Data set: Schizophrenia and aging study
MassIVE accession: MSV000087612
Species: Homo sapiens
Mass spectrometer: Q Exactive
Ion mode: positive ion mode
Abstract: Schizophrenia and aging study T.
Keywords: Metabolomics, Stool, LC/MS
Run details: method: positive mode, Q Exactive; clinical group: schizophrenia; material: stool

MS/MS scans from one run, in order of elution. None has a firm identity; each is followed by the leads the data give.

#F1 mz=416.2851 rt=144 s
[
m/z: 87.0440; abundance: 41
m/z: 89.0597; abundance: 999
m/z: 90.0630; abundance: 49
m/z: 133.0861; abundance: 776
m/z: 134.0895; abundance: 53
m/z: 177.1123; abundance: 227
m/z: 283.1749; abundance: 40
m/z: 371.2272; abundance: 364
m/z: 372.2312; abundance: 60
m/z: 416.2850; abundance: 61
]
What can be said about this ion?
Ion C18H42NO9+, likely [M+NH4]+ of C18H38O9; structure open. Likely class: Organooxygen compounds.
Annotated peaks: 87.0440: C4H7O2+; 89.0597: C4H9O2+; 133.0861: C6H13O3+; 177.1123: C8H17O4+; 371.2272: C16H35O9+ (C2H7N lost); 416.2850: C18H42NO9+ precursor
Structure candidates for C18H38O9 [M+NH4]+, most likely first: 3,6,9,12,15,18,21,24-octaoxahexacosan-1-ol, CCOCCOCCOCCOCCOCCOCCOCCOCCO 41%; not listed 59%

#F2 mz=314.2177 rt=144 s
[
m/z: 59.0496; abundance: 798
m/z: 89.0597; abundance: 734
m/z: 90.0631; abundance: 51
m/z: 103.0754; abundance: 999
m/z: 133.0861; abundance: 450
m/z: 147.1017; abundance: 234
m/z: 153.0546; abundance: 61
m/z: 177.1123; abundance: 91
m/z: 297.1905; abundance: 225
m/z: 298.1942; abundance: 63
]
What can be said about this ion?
Likely hexaethylene glycol monomethyl ether, COCCOCCOCCOCCOCCOCCO (C13H28O7, [M+NH4]+). Likely class: Organooxygen compounds.
Annotated peaks: 59.0496: C3H7O+; 89.0597: C4H9O2+; 103.0754: C5H11O2+ (piece *CCOCCOC); 133.0861: C6H13O3+; 147.1017: C7H15O3+ (piece *CCOCCOCCOC); 153.0546: C8H9O3+; 297.1905: C13H29O7+ (NH3 lost)
Structure candidates for C13H28O7 [M+NH4]+, most likely first: hexaethylene glycol monomethyl ether, COCCOCCOCCOCCOCCOCCO 78%; not listed 22%

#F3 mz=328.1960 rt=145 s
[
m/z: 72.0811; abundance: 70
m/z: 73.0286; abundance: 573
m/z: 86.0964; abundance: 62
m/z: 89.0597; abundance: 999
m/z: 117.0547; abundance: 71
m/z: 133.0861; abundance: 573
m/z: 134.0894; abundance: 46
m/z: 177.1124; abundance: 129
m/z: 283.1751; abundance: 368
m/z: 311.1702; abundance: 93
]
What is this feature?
Likely O=COCCOCCOCCOCCOCCOCCO (C13H26O8, [M+NH4]+). Likely class: Carboxylic acids and derivatives.
Annotated peaks: 73.0286: C3H5O2+; 89.0597: C4H9O2+ (piece *CCOCCO); 117.0547: C5H9O3+; 133.0861: C6H13O3+ (piece *CCOCCOCCO); 177.1124: C8H17O4+ (piece *CCOCCOCCOCCO); 283.1751: C12H27O7+ (CH3NO lost); 311.1702: C13H27O8+ (NH3 lost)
Structure candidates for C13H26O8 [M+NH4]+, most likely first: O=COCCOCCOCCOCCOCCOCCO 74%; not listed 26%

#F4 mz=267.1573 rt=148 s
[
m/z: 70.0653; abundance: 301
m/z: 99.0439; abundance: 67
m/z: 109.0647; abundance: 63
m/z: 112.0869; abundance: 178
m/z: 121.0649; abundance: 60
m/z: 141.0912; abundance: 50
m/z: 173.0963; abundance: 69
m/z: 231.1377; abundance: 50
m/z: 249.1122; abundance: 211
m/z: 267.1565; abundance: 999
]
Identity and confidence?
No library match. Formula: undetermined. Small ions: 141.0912 C8H13O2+, 121.0649 C8H9O+, 112.0869 C5H10N3+, 109.0647 C7H9O+, 99.0439 C5H7O2+, 70.0653 C4H8N+. Commonly read as 70.0653 (proline immonium), though other structures fit.

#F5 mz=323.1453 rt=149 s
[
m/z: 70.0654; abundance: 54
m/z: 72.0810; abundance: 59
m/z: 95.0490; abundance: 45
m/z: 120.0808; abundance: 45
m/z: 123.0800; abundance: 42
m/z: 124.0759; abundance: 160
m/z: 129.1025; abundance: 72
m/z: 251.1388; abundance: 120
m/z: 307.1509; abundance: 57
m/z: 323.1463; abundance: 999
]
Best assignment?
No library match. Formula: undetermined. Small ions: 129.1025 C6H13N2O+, 124.0759 C7H10NO+, 123.0800 C8H11O+, 120.0808 C8H10N+, 95.0490 C6H7O+, 72.0810 C4H10N+, 70.0654 C4H8N+. Commonly read as 120.0808 (phenylalanine immonium), 70.0654 (proline immonium), though other structures fit.

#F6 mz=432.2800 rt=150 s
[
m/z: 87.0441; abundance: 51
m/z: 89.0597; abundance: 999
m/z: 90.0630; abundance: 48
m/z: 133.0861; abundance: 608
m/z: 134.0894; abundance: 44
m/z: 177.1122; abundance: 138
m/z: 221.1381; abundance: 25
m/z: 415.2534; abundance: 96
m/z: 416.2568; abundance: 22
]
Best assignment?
Likely Nonaethylene glycol, OCCOCCOCCOCCOCCOCCOCCOCCOCCO (C18H38O10, [M+NH4]+). Likely class: Organooxygen compounds.
Annotated peaks: 87.0441: C4H7O2+; 89.0597: C4H9O2+ (piece *CCOCCO); 133.0861: C6H13O3+ (piece *CCOCCOCCO); 177.1122: C8H17O4+ (piece *CCOCCOCCOCCO); 415.2534: C18H39O10+ (NH3 lost)
Structure candidates for C18H38O10 [M+NH4]+, most likely first: Nonaethylene glycol, OCCOCCOCCOCCOCCOCCOCCOCCOCCO 88%; not listed 12%

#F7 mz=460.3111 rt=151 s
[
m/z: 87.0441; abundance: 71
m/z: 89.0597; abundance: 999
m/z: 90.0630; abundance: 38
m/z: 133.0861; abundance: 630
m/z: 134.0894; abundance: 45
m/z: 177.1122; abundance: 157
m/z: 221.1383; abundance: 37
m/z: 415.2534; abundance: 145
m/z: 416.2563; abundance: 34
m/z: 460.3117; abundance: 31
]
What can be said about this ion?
Tentatively PEG-10EO, CCOCCOCCOCCOCCOCCOCCOCCOCCOCCO (C20H42O10, [M+NH4]+). Likely class: Organooxygen compounds.
Annotated peaks: 87.0441: C4H7O2+; 89.0597: C4H9O2+; 133.0861: C6H13O3+; 177.1122: C8H17O4+; 415.2534: C18H39O10+ (C2H7N lost); 460.3117: C20H46NO10+ precursor
Structure candidates for C20H42O10 [M+NH4]+, most likely first: PEG-10EO, CCOCCOCCOCCOCCOCCOCCOCCOCCOCCO 55%; not listed 45%

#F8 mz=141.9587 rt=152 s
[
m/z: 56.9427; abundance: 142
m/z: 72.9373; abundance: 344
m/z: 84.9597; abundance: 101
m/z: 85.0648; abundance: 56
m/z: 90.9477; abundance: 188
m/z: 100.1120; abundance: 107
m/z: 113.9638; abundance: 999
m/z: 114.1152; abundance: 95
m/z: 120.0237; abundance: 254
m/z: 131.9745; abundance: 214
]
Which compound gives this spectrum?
Reads as inorganic or metal-containing ion.

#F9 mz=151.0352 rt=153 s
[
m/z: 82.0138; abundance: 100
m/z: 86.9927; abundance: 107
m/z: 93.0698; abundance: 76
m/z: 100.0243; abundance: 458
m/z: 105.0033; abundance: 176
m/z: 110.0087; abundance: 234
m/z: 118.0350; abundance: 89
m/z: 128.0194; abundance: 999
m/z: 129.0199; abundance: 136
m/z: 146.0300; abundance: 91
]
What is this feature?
Likely magnesium adduct ion: MgC5H7N2O2+.

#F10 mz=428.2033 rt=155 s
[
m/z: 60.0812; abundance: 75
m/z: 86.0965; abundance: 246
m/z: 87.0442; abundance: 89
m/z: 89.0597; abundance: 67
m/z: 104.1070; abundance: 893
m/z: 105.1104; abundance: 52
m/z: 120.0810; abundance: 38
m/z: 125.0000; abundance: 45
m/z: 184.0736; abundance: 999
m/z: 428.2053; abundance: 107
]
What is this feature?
Likely the lipid LPC 9:1;O2 (C17H34NO9P, [M+H]+).
Annotated peaks: 60.0812: C3H10N+; 86.0965: C5H12N+; 87.0442: C4H7O2+; 89.0597: C4H9O2+; 104.1070: C5H14NO+; 125.0000: C2H6O4P+; 184.0736: C5H15NO4P+; 428.2053: C17H35NO9P+ precursor

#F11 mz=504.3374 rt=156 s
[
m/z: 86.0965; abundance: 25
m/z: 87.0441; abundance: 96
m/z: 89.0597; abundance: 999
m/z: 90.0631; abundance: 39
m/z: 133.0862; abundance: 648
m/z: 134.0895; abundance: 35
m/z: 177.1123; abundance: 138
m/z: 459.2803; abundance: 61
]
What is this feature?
Tentatively CCOCCOCCOCCOCCOCCOCCOCCOCCOCCOCCO (C22H46O11, [M+NH4]+). Likely class: Organooxygen compounds.
Annotated peaks: 87.0441: C4H7O2+; 89.0597: C4H9O2+; 133.0862: C6H13O3+; 177.1123: C8H17O4+; 459.2803: C20H43O11+ (C2H7N lost)
Structure candidates for C22H46O11 [M+NH4]+, most likely first: CCOCCOCCOCCOCCOCCOCCOCCOCCOCCOCCO 64%; OCCOCCOCCOCCOCCCCOCCOCCOCCOCCOCCO 3%; not listed 33%

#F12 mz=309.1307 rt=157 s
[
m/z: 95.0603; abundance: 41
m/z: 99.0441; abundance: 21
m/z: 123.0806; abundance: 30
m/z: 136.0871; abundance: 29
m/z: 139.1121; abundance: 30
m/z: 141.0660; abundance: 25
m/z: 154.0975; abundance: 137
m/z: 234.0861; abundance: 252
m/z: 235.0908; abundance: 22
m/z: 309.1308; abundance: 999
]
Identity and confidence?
Tentative composition C14H22NaO6+. This scan alone may not settle the call.
Annotated peaks: 99.0441: C5H7O2+; 123.0806: C8H11O+; 139.1121: C9H15O+; 234.0861: C11H15NaO4+•; 309.1308: C14H22NaO6+ precursor

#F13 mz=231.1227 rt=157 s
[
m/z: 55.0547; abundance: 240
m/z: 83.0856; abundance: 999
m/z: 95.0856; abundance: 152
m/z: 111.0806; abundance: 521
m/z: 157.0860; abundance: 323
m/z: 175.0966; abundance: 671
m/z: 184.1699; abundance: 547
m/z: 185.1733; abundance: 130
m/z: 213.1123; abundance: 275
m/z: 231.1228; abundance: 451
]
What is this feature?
Ion C11H19O5+, likely [M+H]+ of C11H18O5; structure open.
Annotated peaks: 55.0547: C4H7+; 83.0856: C6H11+; 95.0856: C7H11+; 111.0806: C7H11O+; 157.0860: C8H13O3+ (C3H6O2 lost); 175.0966: C8H15O4+ (C3H4O lost); 213.1123: C11H17O4+ (H2O lost); 231.1228: C11H19O5+ precursor
Structure candidates for C11H18O5 [M+H]+, most likely first: 8-(oxiran-2-ylmethoxy)-8-oxooctanoic acid, O=C(O)CCCCCCC(=O)OCC1CO1 23%; not listed 77%

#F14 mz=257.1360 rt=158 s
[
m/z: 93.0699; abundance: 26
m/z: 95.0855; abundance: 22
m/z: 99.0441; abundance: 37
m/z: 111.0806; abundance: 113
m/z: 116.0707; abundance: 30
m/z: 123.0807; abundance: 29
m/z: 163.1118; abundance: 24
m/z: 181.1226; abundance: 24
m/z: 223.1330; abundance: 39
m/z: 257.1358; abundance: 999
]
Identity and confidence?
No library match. Formula: undetermined. Small ions: 95.0855 C7H11+, 93.0699 C7H9+.

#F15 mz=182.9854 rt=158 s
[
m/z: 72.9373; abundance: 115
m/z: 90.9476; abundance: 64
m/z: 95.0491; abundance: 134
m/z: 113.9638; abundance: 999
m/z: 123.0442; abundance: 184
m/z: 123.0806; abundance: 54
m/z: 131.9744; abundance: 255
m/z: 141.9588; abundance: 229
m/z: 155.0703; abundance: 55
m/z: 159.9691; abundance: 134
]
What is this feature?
Reads as inorganic or metal-containing ion.

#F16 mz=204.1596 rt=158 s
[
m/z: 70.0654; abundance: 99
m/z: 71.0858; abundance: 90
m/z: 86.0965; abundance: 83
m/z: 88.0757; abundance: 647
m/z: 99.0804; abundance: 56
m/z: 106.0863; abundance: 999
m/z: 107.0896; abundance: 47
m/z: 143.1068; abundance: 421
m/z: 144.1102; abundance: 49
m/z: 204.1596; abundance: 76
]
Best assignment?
Likely N,N-bis(2-hydroxyethyl)hexanamide, CCCCCC(=O)N(CCO)CCO (C10H21NO3, [M+H]+). Likely class: Fatty Acyls.
Annotated peaks: 70.0654: C4H8N+; 71.0858: C5H11+ (piece *CCCCC); 86.0965: C5H12N+; 88.0757: C4H10NO+; 99.0804: C6H11O+ (piece *C(=O)CCCCC); 106.0863: C4H12NO2+ (piece *N(CCO)CCO); 143.1068: C8H15O2+ (C2H7NO lost); 204.1596: C10H22NO3+ precursor
Structure candidates for C10H21NO3 [M+H]+, most likely first: N,N-bis(2-hydroxyethyl)hexanamide, CCCCCC(=O)N(CCO)CCO 73%; not listed 27%

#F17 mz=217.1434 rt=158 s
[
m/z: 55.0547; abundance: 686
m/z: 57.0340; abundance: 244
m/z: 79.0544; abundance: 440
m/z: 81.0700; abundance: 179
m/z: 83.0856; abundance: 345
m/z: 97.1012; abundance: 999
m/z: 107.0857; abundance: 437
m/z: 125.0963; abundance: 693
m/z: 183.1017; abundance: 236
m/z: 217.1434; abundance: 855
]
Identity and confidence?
Tentatively the lipid MG 8:0;O (C11H22O5, [M+H-H2O]+).
Annotated peaks: 55.0547: C4H7+; 57.0340: C3H5O+; 79.0544: C6H7+; 81.0700: C6H9+; 83.0856: C6H11+; 97.1012: C7H13+; 107.0857: C8H11+; 125.0963: C8H13O+ (C3H8O3 lost); 183.1017: C10H15O3+ (CH6O lost); 217.1434: C11H21O4+ precursor

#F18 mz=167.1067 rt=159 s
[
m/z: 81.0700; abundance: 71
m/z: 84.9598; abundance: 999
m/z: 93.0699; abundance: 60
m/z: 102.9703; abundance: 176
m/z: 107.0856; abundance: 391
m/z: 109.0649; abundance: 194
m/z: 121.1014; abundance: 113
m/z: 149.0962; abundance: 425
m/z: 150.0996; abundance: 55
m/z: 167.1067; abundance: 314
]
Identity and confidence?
Ion formula C10H15O2+; adduct and structure open.

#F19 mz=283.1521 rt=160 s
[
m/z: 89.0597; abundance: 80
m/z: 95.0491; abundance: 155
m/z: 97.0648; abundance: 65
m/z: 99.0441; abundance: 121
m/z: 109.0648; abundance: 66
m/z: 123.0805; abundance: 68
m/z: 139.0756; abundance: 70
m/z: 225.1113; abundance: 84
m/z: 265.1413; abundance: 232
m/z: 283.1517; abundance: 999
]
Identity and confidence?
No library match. Formula: undetermined. Neutral losses: H2O to 265.1413. Small ions: 109.0648 C7H9O+, 99.0441 C5H7O2+, 97.0648 C6H9O+, 95.0491 C6H7O+, 89.0597 C4H9O2+. Commonly read as 89.0597 (polyethylene glycol unit), though other structures fit.

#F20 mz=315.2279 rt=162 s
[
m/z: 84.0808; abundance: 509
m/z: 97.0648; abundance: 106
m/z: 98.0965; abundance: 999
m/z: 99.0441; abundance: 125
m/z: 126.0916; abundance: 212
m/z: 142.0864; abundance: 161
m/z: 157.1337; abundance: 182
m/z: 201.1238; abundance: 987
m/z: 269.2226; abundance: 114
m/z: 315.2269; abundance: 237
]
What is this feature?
Tentative composition C16H31N2O4+.
Annotated peaks: 84.0808: C5H10N+; 97.0648: C6H9O+; 98.0965: C6H12N+; 99.0441: C5H7O2+; 126.0916: C7H12NO+; 142.0864: C7H12NO2+; 157.1337: C8H17N2O+; 201.1238: C9H17N2O3+; 269.2226: C15H29N2O2+ (CH2O2 lost); 315.2269: C16H31N2O4+ precursor

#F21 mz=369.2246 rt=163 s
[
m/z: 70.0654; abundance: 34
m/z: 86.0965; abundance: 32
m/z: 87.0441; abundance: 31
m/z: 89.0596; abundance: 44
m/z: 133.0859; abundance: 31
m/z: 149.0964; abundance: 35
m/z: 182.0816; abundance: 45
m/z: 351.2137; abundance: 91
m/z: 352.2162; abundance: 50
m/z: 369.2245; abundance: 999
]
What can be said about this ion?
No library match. Formula: undetermined. Neutral losses: H2O to 351.2137. Small ions: 149.0964 C10H13O+, 133.0859 C6H13O3+, 89.0596 C4H9O2+, 87.0441 C4H7O2+, 86.0965 C5H12N+, 70.0654 C4H8N+. Commonly read as 133.0859 (polyethylene glycol unit), 89.0596 (polyethylene glycol unit), 86.0965 (leucine or isoleucine immonium), though other structures fit.

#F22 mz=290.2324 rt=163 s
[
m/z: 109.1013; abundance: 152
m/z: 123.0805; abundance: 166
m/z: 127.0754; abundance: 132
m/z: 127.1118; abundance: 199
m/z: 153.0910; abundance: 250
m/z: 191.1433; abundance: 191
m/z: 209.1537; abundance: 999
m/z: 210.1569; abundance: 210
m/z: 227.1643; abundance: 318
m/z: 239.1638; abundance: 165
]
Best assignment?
Ion C15H32NO4+, likely [M+NH4]+ of C15H28O4; structure open.
Annotated peaks: 109.1013: C8H13+; 123.0805: C8H11O+; 127.0754: C7H11O2+; 127.1118: C8H15O+; 153.0910: C9H13O2+; 191.1433: C13H19O+ (C2H13NO3 lost); 209.1537: C13H21O2+ (C2H11NO2 lost); 227.1643: C13H23O3+ (C2H9NO lost)

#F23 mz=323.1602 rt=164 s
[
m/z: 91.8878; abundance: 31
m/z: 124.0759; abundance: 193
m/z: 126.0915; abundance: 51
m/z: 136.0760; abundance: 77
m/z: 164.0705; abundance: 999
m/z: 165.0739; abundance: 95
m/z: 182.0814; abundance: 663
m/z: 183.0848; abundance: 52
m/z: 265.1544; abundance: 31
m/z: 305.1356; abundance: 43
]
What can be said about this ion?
Tentative composition C16H23N2O5+.
Annotated peaks: 124.0759: C7H10NO+; 126.0915: C7H12NO+; 136.0760: C8H10NO+; 164.0705: C9H10NO2+; 182.0814: C9H12NO3+

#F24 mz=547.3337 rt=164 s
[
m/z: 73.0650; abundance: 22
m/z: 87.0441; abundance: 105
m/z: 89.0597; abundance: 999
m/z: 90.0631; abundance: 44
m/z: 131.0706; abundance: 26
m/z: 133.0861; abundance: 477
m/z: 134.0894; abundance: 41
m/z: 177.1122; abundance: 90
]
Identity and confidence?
Likely dodecaethylene glycol, OCCOCCOCCOCCOCCOCCOCCOCCOCCOCCOCCOCCO (C24H50O13, [M+H]+). Likely class: Organooxygen compounds.
Annotated peaks: 87.0441: C4H7O2+; 89.0597: C4H9O2+ (piece *CCOCCO); 133.0861: C6H13O3+ (piece *CCOCCOCCO); 177.1122: C8H17O4+ (piece *CCOCCOCCOCCO)
Structure candidates for C24H50O13 [M+H]+, most likely first: dodecaethylene glycol, OCCOCCOCCOCCOCCOCCOCCOCCOCCOCCOCCOCCO 84%; not listed 16%

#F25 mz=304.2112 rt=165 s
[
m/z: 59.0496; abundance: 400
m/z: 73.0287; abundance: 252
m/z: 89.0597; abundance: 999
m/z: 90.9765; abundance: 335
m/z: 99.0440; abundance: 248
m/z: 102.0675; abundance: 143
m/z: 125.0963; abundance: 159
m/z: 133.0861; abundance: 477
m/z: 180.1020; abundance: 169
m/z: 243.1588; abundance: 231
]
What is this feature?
Tentative composition C15H30NO5+.
Annotated peaks: 59.0496: C3H7O+; 73.0287: C3H5O2+; 89.0597: C4H9O2+; 99.0440: C5H7O2+; 125.0963: C8H13O+; 133.0861: C6H13O3+; 243.1588: C13H23O4+ (C2H7NO lost)

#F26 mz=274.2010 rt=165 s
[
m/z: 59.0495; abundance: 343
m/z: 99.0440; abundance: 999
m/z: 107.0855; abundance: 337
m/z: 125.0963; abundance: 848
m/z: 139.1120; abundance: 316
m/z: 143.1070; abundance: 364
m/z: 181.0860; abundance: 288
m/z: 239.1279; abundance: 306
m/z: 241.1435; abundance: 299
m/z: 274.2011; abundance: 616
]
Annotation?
Tentative composition C14H28NO4+.
Annotated peaks: 59.0495: C3H7O+; 99.0440: C5H7O2+; 107.0855: C8H11+; 125.0963: C8H13O+; 139.1120: C9H15O+; 143.1070: C8H15O2+; 274.2011: C14H28NO4+ precursor

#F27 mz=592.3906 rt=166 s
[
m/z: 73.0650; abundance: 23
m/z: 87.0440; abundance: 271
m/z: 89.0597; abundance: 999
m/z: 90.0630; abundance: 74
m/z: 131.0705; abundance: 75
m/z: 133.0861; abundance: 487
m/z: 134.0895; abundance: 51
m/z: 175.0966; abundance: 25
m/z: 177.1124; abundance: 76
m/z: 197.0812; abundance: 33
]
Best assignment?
Ion C26H58NO13+, likely [M+NH4]+ of C26H54O13; structure open. Likely class: Organooxygen compounds.
Annotated peaks: 87.0440: C4H7O2+; 89.0597: C4H9O2+; 131.0705: C6H11O3+; 133.0861: C6H13O3+; 177.1124: C8H17O4+
Structure candidates for C26H54O13 [M+NH4]+, most likely first: CCOCCOCCOCCOCCOCCOCCOCCOCCOCCOCCOCCOCCO 43%; OCCOCCOCCOCCOCCOCCCCOCCOCCOCCOCCOCCOCCO 5%; not listed 52%

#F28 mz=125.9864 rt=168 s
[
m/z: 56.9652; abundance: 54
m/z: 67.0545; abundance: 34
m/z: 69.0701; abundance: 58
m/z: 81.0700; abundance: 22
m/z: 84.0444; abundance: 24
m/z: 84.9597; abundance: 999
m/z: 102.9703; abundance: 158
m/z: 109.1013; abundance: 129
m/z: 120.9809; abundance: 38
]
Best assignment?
Likely calcium adduct ion: CaC3H4NO2+.

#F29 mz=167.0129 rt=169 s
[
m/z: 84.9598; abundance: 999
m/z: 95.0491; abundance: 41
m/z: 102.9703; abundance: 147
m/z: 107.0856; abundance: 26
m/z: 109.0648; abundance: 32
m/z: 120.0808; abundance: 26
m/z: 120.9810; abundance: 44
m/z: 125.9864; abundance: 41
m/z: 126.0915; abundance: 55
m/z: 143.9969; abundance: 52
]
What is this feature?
Reads as inorganic or metal-containing ion.

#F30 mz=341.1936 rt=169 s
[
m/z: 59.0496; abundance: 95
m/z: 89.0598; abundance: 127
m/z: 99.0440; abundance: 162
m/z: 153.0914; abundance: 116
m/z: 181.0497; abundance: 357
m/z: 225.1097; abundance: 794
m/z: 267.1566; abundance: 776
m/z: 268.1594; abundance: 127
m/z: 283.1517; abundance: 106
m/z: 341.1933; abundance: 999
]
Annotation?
Tentative composition C16H30NaO6+.
Annotated peaks: 59.0496: C3H7O+; 89.0598: C4H9O2+; 99.0440: C5H7O2+; 153.0914: C9H13O2+; 225.1097: C10H18NaO4+; 267.1566: C13H24NaO4+ (C3H6O2 lost); 283.1517: C13H24NaO5+ (C3H6O lost); 341.1933: C16H30NaO6+ precursor

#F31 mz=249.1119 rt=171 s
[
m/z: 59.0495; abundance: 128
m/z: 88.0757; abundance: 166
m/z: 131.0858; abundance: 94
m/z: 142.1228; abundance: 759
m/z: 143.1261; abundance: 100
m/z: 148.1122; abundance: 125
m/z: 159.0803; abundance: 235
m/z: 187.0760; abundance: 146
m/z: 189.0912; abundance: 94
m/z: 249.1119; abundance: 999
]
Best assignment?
Ion formula C14H17O4+; adduct and structure open. This scan alone may not settle the call.

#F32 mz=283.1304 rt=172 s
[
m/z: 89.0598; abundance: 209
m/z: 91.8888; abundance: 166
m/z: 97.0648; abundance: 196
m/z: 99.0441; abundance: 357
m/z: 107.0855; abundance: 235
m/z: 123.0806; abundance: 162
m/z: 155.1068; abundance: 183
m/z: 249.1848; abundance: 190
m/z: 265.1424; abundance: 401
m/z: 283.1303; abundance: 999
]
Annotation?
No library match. Formula: undetermined. Small ions: 155.1068 C9H15O2+, 123.0806 C8H11O+, 107.0855 C8H11+, 99.0441 C5H7O2+, 97.0648 C6H9O+, 89.0598 C4H9O2+. Commonly read as 89.0598 (polyethylene glycol unit), though other structures fit.

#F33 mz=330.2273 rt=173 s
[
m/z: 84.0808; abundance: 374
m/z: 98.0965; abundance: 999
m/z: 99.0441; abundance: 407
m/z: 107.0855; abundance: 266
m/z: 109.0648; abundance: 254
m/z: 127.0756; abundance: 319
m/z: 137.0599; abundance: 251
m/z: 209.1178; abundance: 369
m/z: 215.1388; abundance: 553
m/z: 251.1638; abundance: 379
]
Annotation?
Tentative composition C17H32NO5+. This scan alone may not settle the call.
Annotated peaks: 99.0441: C5H7O2+; 107.0855: C8H11+; 109.0648: C7H9O+; 127.0756: C7H11O2+; 137.0599: C8H9O2+; 251.1638: C15H23O3+ (C2H9NO2 lost)

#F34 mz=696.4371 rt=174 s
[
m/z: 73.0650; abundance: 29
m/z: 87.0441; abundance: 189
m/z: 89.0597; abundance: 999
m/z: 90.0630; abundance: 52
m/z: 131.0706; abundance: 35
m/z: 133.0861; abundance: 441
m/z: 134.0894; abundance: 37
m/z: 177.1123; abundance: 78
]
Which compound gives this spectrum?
Likely HO-PEG15-OH, OCCOCCOCCOCCOCCOCCOCCOCCOCCOCCOCCOCCOCCOCCOCCO (C30H62O16, [M+NH4]+). Likely class: Organooxygen compounds.
Annotated peaks: 87.0441: C4H7O2+; 89.0597: C4H9O2+ (piece *CCOCCO); 133.0861: C6H13O3+ (piece *CCOCCOCCO); 177.1123: C8H17O4+ (piece *CCOCCOCCOCCO)
Structure candidates for C30H62O16 [M+NH4]+, most likely first: HO-PEG15-OH, OCCOCCOCCOCCOCCOCCOCCOCCOCCOCCOCCOCCOCCOCCOCCO 89%; not listed 11%
